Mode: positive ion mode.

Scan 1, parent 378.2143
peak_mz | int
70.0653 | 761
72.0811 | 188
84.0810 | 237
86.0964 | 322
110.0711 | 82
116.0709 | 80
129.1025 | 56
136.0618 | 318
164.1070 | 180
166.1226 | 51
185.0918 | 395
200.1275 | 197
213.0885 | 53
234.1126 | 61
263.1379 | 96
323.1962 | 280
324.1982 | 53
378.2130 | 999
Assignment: By mass alone: 166.1226 C10H16NO+, 164.1070 C10H14NO+, 136.0618 C5H6N5+, 129.1025 C6H13N2O+, 116.0709 C5H10NO2+, 110.0711 C5H8N3+, 86.0964 C5H12N+, 84.0810 C5H10N+, 72.0811 C4H10N+, 70.0653 C4H8N+. Formula: undetermined. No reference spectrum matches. Retention time: 2.4 min.

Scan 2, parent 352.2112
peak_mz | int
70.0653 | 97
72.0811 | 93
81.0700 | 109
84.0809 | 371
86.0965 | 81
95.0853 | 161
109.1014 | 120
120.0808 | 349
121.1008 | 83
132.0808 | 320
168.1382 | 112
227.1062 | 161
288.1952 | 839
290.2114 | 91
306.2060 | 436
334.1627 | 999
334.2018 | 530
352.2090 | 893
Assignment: Precursor loses H2O to 334.2018, CH2O2 to 306.2060, CH2O2 + H2O to 288.1952. By mass alone: 168.1382 C10H18NO+, 132.0808 C9H10N+, 121.1008 C9H13+, 120.0808 C8H10N+, 109.1014 C8H13+, 95.0853 C7H11+, 86.0965 C5H12N+, 84.0809 C5H10N+, 81.0700 C6H9+, 72.0811 C4H10N+, 70.0653 C4H8N+. Formula: undetermined. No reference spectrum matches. Retention time: 3.3 min.

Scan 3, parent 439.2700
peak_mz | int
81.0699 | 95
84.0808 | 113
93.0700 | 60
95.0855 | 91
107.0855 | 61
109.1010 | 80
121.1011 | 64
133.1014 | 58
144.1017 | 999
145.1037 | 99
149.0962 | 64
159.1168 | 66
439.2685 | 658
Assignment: Ranked ion formulas (unconfirmed): C25H35N4O3+ (score 0.53, explains 94%). The first would be C25H34N4O3 as [M+H]+. If C25H35N4O3+: peaks explained: 159.1168 C12H15+, 149.0962 C10H13O+, 144.1017 C7H14NO2+, 133.1014 C10H13+, 121.1011 C9H13+, 109.1010 C8H13+, 107.0855 C8H11+, 95.0855 C7H11+, 93.0700 C7H9+, 84.0808 C5H10N+, 81.0699 C6H9+. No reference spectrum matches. Retention time: 4.8 min.

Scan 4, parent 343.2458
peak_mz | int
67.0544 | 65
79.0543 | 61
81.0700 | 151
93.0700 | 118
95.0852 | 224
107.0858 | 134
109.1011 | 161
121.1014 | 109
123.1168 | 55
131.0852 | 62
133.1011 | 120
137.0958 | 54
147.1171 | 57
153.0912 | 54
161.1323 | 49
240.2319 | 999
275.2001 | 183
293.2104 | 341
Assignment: C19H35O5+; most likely C19H34O5 as [M+H]+. No structure assigned. Retention time: 4.9 min.
Annotated peaks: 67.0544: C5H7+; 79.0543: C6H7+; 81.0700: C6H9+; 93.0700: C7H9+; 95.0852: C7H11+; 107.0858: C8H11+; 109.1011: C8H13+; 121.1014: C9H13+; 123.1168: C9H15+; 131.0852: C10H11+; 133.1011: C10H13+; 137.0958: C9H13O+; 147.1171: C11H15+; 153.0912: C9H13O2+; 161.1323: C12H17+; 275.2001: C18H27O2+ (CH8O3 lost); 293.2104: C18H29O3+ (CH6O2 lost)

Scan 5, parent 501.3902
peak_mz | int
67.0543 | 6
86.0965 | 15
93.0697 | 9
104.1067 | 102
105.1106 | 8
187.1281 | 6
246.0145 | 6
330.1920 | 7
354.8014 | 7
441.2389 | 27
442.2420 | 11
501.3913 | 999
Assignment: By mass alone: 104.1067 C5H14NO+, 93.0697 C7H9+, 86.0965 C5H12N+, 67.0543 C5H7+. Formula: undetermined. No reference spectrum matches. Retention time: 6.0 min.

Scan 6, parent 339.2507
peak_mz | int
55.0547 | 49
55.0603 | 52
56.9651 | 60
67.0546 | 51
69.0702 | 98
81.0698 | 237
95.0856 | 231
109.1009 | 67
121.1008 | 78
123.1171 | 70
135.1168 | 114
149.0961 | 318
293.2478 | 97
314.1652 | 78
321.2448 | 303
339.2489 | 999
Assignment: By mass alone: 135.1168 C10H15+, 123.1171 C9H15+, 121.1008 C9H13+, 109.1009 C8H13+, 95.0856 C7H11+, 81.0698 C6H9+, 69.0702 C5H9+, 67.0546 C5H7+, 55.0547 C4H7+. Formula: undetermined. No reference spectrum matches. Retention time: 6.2 min.

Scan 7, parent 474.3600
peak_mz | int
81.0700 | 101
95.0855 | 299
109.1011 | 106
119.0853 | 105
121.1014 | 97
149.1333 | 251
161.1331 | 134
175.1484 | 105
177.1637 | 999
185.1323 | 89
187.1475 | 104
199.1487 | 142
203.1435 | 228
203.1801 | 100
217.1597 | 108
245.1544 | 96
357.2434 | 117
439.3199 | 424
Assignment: By mass alone: 121.1014 C9H13+, 119.0853 C9H11+, 109.1011 C8H13+, 95.0855 C7H11+, 81.0700 C6H9+. Formula: undetermined. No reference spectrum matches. Retention time: 7.0 min.

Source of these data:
Species: Mus musculus
Acquired on: Q Exactive
Treatment: BBS (control)
Strain: C57BL/6N
Method: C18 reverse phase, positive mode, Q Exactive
Extract: methanol-water (1:1)
Material: stool
Time: pre sleep deprivation
Latitude and longitude as deposited: 42.06 N, 87.67 W
Sleep: sleep deprivation
Study: ONR Primary - Stool
